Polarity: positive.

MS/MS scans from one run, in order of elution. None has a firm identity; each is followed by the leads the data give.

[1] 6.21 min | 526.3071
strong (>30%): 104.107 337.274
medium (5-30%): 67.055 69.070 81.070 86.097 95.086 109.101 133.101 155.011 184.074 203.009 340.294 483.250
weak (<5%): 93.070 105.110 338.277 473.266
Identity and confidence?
Best ion formula, uncertain: C24H47NO9P+. The selected precursor is its M+2 isotope peak. Estimated probability 0.54.

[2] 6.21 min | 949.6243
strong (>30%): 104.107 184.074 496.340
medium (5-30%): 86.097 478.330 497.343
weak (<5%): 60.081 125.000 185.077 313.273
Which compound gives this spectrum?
By mass alone: 104.107 C5H14NO+, 86.097 C5H12N+.

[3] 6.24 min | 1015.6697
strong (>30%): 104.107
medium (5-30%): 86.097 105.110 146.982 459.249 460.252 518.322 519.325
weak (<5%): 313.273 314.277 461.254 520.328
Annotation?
Tentatively the lipid LPC 17:1 (C25H50NO7P, [2M+H]+). This ion alone may not settle the call. Estimated probability 0.52.
Peak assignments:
  86.097: C5H12N+
  104.107: C5H14NO+
  313.273: C19H37O3+

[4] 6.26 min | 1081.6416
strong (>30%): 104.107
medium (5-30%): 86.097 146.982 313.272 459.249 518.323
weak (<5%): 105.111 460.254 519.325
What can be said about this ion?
By mass alone: 104.107 C5H14NO+, 86.097 C5H12N+.

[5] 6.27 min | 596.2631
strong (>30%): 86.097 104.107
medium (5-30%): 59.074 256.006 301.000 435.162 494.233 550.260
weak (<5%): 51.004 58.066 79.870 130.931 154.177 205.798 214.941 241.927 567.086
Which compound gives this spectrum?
Losses from the precursor: CH2O2 to 550.260. By mass alone: 104.107 C5H14NO+, 86.097 C5H12N+.

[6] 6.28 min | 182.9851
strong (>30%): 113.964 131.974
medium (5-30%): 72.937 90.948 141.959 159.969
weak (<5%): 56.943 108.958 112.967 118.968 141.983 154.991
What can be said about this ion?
Likely inorganic or metal-containing ion. Estimated probability 0.80.

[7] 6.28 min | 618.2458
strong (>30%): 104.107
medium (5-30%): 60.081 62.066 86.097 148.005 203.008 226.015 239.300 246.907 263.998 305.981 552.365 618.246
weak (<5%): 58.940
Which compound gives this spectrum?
By mass alone: 104.107 C5H14NO+, 86.097 C5H12N+, 60.081 C3H10N+.

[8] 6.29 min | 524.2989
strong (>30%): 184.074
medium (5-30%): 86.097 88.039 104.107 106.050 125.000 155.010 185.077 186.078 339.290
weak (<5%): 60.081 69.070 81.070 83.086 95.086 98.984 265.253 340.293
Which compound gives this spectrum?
Tentatively the lipid PC 16:1;O (C24H46NO9P, [M+H]+). Estimated probability 0.67.
Peak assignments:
  86.097: C5H12N+
  88.039: C3H6NO2+
  104.107: C5H14NO+
  106.050: C3H8NO3+
  125.000: C2H6O4P+
  155.010: C3H8O5P+
  184.074: C5H15NO4P+
  339.290: C21H39O3+

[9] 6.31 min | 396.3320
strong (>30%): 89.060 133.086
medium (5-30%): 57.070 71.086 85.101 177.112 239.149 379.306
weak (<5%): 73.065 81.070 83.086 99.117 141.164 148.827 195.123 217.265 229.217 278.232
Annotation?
Tentatively 2-[2-[2-[2-(2-decoxyethoxy)ethoxy]ethoxy]ethoxy]ethanol, CCCCCCCCCCOCCOCCOCCOCCOCCO or a related isomer (C20H42O6, [M+NH4]+). Class: Organooxygen compounds. Estimated probability 0.52.
Peak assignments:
  57.070: C4H9+
  71.086: C5H11+
  85.101: C6H13+
  89.060: C4H9O2+
  133.086: C6H13O3+
  177.112: C8H17O4+
  239.149: C10H23O6+
  379.306: C20H43O6+
Possible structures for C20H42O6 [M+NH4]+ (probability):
  2-[2-[2-[2-(2-decoxyethoxy)ethoxy]ethoxy]ethoxy]ethanol, CCCCCCCCCCOCCOCCOCCOCCOCCO, p=52%
  CCCCC(C)CCCCOCCOCCOCCOCCOCCO, p=6%
  CCCCCCC(C)CCOCCOCCOCCOCCOCCO, p=5%
  CC(C)CCCCCCCOCCOCCOCCOCCOCCO, p=4%
  CCCCCC(C)CCCOCCOCCOCCOCCOCCO, p=4%
  something else, p=29%

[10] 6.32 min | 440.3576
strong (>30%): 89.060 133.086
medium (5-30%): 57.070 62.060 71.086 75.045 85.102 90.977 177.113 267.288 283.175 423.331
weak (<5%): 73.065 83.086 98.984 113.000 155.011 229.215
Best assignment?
Tentatively CCCCCCCCCCOCCOCCOCCOCCOCCOCCO or a related isomer (C22H46O7, [M+NH4]+). Estimated probability 0.62.
Peak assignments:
  57.070: C4H9+
  71.086: C5H11+
  75.045: C3H7O2+
  83.086: C6H11+
  85.102: C6H13+
  89.060: C4H9O2+
  133.086: C6H13O3+
  177.113: C8H17O4+
  283.175: C12H27O7+
  423.331: C22H47O7+
Possible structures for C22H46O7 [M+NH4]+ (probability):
  CCCCCCCCCCOCCOCCOCCOCCOCCOCCO, p=62%
  CC(C)CCCCCCCOCCOCCOCCOCCOCCOCCO, p=6%
  something else, p=32%

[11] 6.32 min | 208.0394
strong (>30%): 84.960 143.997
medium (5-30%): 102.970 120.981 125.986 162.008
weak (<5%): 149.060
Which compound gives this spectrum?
Likely calcium adduct ion: CaC7H10N3O2+. Estimated probability 0.80.

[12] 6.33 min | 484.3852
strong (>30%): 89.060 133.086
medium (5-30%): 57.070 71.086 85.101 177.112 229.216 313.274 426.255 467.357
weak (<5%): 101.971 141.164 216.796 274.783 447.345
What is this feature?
Tentatively CCCCCCCCCCOCCOCCOCCOCCOCCOCCOCCO or a related isomer (C24H50O8, [M+NH4]+). Estimated probability 0.66.
Peak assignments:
  57.070: C4H9+
  71.086: C5H11+
  85.101: C6H13+
  89.060: C4H9O2+
  133.086: C6H13O3+
  141.164: C10H21+
  177.112: C8H17O4+
  229.216: C14H29O2+
  467.357: C24H51O8+
Possible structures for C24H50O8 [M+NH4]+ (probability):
  CCCCCCCCCCOCCOCCOCCOCCOCCOCCOCCO, p=66%
  CC(C)CCCCCCCOCCOCCOCCOCCOCCOCCOCCO, p=3%
  something else, p=31%

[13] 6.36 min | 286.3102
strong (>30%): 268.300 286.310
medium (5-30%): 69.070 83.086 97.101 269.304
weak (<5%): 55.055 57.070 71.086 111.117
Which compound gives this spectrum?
Tentatively 1-aminooctadecan-4-ol, CCCCCCCCCCCCCCC(O)CCCN or a related isomer (C18H39NO, [M+H]+). Estimated probability 0.53.
Peak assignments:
  69.070: C5H9+
  83.086: C6H11+
  97.101: C7H13+
  268.300: C18H38N+
  286.310: C18H40NO+ (precursor)

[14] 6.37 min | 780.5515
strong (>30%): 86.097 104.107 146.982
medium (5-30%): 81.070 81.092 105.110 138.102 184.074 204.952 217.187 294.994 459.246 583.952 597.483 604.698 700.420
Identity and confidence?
Likely the lipid PC 34:2 (C42H80NO8P, [M+Na]+). This scan alone may not settle the call. Estimated probability 0.72.
Peak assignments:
  81.070: C6H9+
  86.097: C5H12N+
  104.107: C5H14NO+
  146.982: C2H5NaO4P+

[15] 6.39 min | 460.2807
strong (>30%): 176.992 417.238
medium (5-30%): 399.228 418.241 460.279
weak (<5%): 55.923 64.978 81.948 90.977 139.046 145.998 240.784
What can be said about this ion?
Tentatively the lipid LPE O-16:1 (C21H44NO6P, [M+Na]+). Estimated probability 0.53.
Peak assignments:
  145.998: C2H6NNaO3P+
  176.992: C3H7NaO5P+
  399.228: C19H37NaO5P+
  417.238: C19H39NaO6P+
  460.279: C21H44NNaO6P+ (precursor)

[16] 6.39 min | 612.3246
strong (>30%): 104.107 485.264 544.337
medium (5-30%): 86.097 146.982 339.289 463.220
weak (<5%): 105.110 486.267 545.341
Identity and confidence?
By mass alone: 104.107 C5H14NO+, 86.097 C5H12N+.

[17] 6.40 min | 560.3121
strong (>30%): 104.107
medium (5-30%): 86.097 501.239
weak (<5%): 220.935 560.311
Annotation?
Likely the lipid LPC 18:1 (C26H52NO7P, [M+K]+). Estimated probability 0.89.
Peak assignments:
  86.097: C5H12N+
  104.107: C5H14NO+
  501.239: C23H43KO7P+
  560.311: C26H52KNO7P+ (precursor)

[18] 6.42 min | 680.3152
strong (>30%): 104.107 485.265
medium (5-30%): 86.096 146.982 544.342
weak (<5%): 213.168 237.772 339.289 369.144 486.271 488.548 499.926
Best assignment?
By mass alone: 104.107 C5H14NO+, 86.096 C5H12N+.

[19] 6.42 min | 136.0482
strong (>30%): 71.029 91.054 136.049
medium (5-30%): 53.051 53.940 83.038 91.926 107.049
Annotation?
Best ion formula, uncertain: C4H7N3NaO+. This ion alone may not settle the call.

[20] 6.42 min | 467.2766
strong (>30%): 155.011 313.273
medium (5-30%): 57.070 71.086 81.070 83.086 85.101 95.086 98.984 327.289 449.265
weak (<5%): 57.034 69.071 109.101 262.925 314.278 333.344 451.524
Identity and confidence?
Best ion formula, uncertain: C22H44O8P+. Estimated probability 0.68.
Peak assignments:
  57.070: C4H9+
  69.071: C5H9+
  71.086: C5H11+
  81.070: C6H9+
  83.086: C6H11+
  85.101: C6H13+
  95.086: C7H11+
  98.984: H4O4P+
  109.101: C8H13+
  155.011: C3H8O5P+
  313.273: C19H37O3+
  327.289: C20H39O3+

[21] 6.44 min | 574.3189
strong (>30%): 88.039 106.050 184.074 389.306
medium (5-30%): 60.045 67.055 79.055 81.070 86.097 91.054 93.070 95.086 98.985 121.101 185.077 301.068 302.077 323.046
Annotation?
By mass alone: 121.101 C9H13+, 106.050 C3H8NO3+, 95.086 C7H11+, 93.070 C7H9+, 91.054 C7H7+, 88.039 C3H6NO2+, 86.097 C5H12N+, 81.070 C6H9+, 79.055 C6H7+, 67.055 C5H7+, 60.045 C2H6NO+. Formula candidates: C32H48NO6S+, score 0.18.

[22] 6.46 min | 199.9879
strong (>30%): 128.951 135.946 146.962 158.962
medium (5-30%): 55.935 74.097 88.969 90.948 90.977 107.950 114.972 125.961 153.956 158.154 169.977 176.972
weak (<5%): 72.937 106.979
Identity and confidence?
Likely inorganic or metal-containing ion. Estimated probability 0.80.

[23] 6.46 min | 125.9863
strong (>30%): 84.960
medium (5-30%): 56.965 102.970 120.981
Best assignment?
Likely calcium adduct ion: CaC3H4NO2+. Estimated probability 0.65.

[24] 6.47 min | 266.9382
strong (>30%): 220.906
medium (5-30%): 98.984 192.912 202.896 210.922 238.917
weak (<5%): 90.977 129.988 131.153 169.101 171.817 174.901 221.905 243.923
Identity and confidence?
Likely inorganic or metal-containing ion. Estimated probability 0.80.

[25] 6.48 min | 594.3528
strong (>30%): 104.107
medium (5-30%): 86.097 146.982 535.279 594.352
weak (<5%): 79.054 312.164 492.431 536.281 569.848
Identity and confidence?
Tentatively the lipid LPC 22:4 (C30H54NO7P, [M+Na]+). Estimated probability 0.62.
Peak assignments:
  86.097: C5H12N+
  104.107: C5H14NO+
  146.982: C2H5NaO4P+
  535.279: C27H45NaO7P+
  594.352: C30H54NNaO7P+ (precursor)
